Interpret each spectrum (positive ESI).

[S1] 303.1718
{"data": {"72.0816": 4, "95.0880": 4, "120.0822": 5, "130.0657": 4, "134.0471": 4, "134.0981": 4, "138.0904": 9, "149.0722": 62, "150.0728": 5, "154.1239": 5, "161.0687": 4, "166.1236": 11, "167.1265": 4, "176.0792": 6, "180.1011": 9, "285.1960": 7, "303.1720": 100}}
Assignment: Fragments with one fitting formula: 166.1236 C10H16NO+, 154.1239 C9H16NO+, 130.0657 C9H8N+, 120.0822 C8H10N+, 72.0816 C4H10N+. No confident formula. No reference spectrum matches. Elutes at 3.6 min.

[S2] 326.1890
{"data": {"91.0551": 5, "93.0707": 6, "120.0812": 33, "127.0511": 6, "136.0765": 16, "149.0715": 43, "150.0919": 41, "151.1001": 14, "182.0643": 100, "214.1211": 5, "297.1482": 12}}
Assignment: Fragments with one fitting formula: 136.0765 C8H10NO+, 120.0812 C8H10N+, 93.0707 C7H9+, 91.0551 C7H7+. No confident formula. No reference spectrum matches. Elutes at 3.7 min.

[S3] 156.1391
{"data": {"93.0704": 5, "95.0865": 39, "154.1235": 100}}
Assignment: Ion formula C9H18NO+; adduct and structure open. Elutes at 3.5 min.

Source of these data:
Source: Homo sapiens
Acquired on: maXis
Preparation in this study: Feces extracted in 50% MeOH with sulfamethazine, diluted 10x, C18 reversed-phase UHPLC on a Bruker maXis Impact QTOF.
Sample: material: feces; method: C18 RP-UHPLC, Bruker maXis Impact; clinical group: HIV infection with opioid and methamphetamine addiction; treatment: no buffer; extract: 50% methanol
Title: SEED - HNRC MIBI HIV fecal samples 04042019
